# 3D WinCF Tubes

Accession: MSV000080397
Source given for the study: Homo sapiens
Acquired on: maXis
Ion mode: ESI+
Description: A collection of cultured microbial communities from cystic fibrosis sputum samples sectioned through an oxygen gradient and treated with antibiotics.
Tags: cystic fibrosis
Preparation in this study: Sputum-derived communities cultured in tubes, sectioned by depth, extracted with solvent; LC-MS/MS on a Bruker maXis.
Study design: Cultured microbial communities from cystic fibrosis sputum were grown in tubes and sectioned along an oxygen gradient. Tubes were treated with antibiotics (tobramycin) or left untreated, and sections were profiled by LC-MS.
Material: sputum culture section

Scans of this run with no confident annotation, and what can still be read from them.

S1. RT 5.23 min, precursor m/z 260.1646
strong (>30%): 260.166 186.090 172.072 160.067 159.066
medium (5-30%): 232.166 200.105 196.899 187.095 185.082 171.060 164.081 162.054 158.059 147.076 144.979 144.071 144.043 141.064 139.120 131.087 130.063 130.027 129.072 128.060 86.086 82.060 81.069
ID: Likely formula C16H21NO2 ([M+H]+, ion C16H22NO2+). Likely class: Quinolines and derivatives.
Structure candidates for C16H21NO2 [M+H]+, most likely first: 2-(7-hydroxyheptyl)-1H-quinolin-4-one, O=c1cc(CCCCCCCO)[nH]c2ccccc12, p=37%; not listed, p=63%
Fragment ions: 260.166: precursor; 200.105: C13H14NO+; 186.090: C12H12NO+; 162.054: C9H8NO2+; 158.059: C10H8NO+; 144.043: C9H6NO+; 81.069: C6H9+

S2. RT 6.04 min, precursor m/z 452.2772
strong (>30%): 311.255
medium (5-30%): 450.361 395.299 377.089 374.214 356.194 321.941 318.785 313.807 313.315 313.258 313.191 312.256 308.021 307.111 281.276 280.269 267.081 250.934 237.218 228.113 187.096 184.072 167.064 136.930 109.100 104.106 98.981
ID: Best ion formula, uncertain: C21H43NO7P+.

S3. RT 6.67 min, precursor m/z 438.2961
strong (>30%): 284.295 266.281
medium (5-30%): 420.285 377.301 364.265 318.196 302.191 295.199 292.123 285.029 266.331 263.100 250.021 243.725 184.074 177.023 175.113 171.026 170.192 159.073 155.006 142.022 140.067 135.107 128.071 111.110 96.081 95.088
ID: A weak lead: LPE O-16:1, C21H44NO6P, [M+H]+.

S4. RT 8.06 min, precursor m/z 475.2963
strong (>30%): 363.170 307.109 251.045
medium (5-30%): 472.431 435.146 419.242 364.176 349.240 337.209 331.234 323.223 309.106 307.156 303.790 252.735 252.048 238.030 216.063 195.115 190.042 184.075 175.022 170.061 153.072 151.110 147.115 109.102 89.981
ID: Best ion formula, uncertain: C28H44O4P+. A better scan would help confirm this.
Structure candidates for C28H43O4P [M+H]+, most likely first: CC(C)(C)CC(C)(C)c1ccc(OP(=O)(O)Oc2ccc(C(C)(C)CC(C)(C)C)cc2)cc1, p=13%; bis(4-tert-butylphenyl) 2-ethylhexyl phosphate, CCCCC(CC)COP(=O)(Oc1ccc(C(C)(C)C)cc1)Oc1ccc(C(C)(C)C)cc1, p=9%; bis(2,4-ditert-butylphenyl) hydrogen phosphate, CC(C)(C)c1ccc(OP(=O)(O)Oc2ccc(C(C)(C)C)cc2C(C)(C)C)c(C(C)(C)C)c1, p=3%; not listed, p=75%
Fragment ions: 363.170: C20H28O4P+; 307.109: C16H20O4P+; 251.045: C12H12O4P+; 151.110: C10H15O+; 147.115: C11H15+; 109.102: C8H13+

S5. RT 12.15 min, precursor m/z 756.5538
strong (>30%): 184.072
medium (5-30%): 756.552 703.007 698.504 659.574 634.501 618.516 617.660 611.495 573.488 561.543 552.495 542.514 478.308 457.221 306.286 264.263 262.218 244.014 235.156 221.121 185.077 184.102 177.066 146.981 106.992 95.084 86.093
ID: Probably PC 34:3, C42H78NO8P, as [M+H]+.
Fragment ions: 756.552: precursor; 698.504: C39H73NO7P+; 618.516: C35H73NO5P+; 573.488: C37H65O4+; 552.495: C34H66NO4+; 542.514: C33H68NO4+; 262.218: C17H28NO+; 244.014: C12H7NO3P+; 177.066: C7H14O3P+; 95.084: C7H11+

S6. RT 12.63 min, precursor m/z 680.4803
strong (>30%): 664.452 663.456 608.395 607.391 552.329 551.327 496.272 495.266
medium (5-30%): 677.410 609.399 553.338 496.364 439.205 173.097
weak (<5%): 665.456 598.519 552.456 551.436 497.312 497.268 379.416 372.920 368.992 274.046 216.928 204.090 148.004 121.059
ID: Best ion formula, uncertain: C42H67NO4P+. A better scan would help confirm this.
Fragment ions: 664.452: C41H63NO4P+; 663.456: C42H64O4P+; 607.391: C38H56O4P+; 553.338: C34H50O4P+; 551.327: C34H48O4P+; 495.266: C30H40O4P+; 439.205: C26H32O4P+; 173.097: C12H13O+

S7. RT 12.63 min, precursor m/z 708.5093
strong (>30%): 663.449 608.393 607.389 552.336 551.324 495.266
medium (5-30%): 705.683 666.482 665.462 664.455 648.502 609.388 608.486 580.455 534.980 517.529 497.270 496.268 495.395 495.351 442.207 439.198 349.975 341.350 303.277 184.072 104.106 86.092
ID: Precursor loses C2H7N to 663.449. Small ions: 104.106 C5H14NO+.

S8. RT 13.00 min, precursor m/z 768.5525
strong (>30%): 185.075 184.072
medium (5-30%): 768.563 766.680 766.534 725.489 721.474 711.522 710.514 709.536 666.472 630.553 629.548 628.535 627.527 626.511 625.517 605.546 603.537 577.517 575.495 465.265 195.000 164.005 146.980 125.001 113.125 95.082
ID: Best ion formula, uncertain: C43H79NO8P+. Likely class: Glycerophospholipids.
Fragment ions: 710.514: C40H73NO7P+; 629.548: C41H73O4+; 605.546: C39H73O4+; 603.537: C39H71O4+; 577.517: C37H69O4+
